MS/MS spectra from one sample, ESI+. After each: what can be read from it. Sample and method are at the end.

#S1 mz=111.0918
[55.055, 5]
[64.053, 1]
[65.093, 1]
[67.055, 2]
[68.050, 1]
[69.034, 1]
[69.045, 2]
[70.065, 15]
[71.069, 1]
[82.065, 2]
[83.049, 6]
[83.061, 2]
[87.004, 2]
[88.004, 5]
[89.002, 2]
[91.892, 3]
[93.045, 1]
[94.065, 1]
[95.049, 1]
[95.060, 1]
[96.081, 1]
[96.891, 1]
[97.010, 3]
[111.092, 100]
Ion formula C6H11N2+; adduct and structure open. A better scan would help confirm this. Estimated probability 0.97. tR 6.8 min.

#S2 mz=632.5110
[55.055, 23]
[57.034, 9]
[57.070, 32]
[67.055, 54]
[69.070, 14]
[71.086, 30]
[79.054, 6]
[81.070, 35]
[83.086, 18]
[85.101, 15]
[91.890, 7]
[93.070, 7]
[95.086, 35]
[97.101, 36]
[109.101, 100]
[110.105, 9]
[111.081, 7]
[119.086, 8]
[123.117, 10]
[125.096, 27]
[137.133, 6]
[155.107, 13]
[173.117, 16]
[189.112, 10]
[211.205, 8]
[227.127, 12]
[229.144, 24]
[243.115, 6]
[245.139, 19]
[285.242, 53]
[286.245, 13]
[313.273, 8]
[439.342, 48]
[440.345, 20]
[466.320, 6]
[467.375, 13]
Tentative formulas, best first: C35H70NO8+ 0.26. Fragments with one fitting formula: 109.101 C8H13+, 97.101 C7H13+, 67.055 C5H7+. tR 6.9 min.

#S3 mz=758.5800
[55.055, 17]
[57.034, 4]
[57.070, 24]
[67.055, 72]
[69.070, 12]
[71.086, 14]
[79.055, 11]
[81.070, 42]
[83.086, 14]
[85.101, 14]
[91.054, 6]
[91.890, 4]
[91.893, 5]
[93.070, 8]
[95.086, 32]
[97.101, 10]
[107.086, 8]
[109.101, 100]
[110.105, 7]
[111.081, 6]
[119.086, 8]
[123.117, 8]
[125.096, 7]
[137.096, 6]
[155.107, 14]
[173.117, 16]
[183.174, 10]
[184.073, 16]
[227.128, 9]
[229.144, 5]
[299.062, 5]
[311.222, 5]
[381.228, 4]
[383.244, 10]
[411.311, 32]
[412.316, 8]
Tentative formulas, best first: C42H80NO10+ 0.22. Fragments with one fitting formula: 109.101 C8H13+, 81.070 C6H9+, 67.055 C5H7+. tR 7.3 min.

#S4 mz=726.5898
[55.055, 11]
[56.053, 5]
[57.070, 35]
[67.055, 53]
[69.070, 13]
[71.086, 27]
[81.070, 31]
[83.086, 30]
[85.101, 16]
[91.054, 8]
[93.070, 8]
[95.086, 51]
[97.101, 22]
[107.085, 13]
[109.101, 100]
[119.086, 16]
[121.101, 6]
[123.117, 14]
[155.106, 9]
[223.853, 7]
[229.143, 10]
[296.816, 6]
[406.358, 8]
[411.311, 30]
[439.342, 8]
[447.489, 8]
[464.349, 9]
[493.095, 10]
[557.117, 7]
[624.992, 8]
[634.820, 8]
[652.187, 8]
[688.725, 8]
Tentative formulas, best first: C42H80NO8+ 0.36. Fragments with one fitting formula: 109.101 C8H13+, 95.086 C7H11+, 67.055 C5H7+. tR 7.4 min.

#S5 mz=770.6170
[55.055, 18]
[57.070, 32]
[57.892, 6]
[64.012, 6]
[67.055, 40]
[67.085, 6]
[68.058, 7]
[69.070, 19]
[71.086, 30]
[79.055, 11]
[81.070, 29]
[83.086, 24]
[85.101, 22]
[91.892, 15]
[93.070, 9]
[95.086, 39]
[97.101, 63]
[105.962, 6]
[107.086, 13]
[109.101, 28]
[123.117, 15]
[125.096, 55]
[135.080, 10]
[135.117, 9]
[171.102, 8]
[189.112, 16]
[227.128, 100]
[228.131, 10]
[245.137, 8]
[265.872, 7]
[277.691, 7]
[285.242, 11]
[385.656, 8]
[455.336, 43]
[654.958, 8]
Fragments with one fitting formula: 125.096 C8H13O+, 97.101 C7H13+, 67.055 C5H7+. tR 7.5 min.

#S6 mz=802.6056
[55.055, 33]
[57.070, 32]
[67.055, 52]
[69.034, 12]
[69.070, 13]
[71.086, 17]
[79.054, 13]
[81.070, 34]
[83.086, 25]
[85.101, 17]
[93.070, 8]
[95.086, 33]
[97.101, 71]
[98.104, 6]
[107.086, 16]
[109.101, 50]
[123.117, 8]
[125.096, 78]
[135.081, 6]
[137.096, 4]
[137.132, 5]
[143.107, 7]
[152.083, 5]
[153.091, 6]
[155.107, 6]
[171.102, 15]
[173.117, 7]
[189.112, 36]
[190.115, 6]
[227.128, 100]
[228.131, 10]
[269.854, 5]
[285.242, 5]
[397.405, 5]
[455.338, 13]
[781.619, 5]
Fragments with one fitting formula: 125.096 C8H13O+, 97.101 C7H13+, 67.055 C5H7+. tR 7.5 min.

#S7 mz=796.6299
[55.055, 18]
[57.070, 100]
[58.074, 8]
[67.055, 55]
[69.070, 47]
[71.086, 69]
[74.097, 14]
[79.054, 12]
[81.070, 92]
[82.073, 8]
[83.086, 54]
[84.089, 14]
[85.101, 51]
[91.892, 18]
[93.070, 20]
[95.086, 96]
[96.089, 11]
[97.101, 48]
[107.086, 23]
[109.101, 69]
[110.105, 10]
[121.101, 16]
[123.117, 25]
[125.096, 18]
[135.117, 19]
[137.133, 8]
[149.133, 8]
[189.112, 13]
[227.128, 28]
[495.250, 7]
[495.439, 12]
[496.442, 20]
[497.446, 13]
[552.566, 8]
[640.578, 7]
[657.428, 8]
Fragments with one fitting formula: 109.101 C8H13+, 95.086 C7H11+, 81.070 C6H9+. tR 7.7 min.

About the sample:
Source: Homo sapiens
Acquired on: Q Exactive
Study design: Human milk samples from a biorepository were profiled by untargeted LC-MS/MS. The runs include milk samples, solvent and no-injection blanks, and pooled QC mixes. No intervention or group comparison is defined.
Material: human milk
Accession: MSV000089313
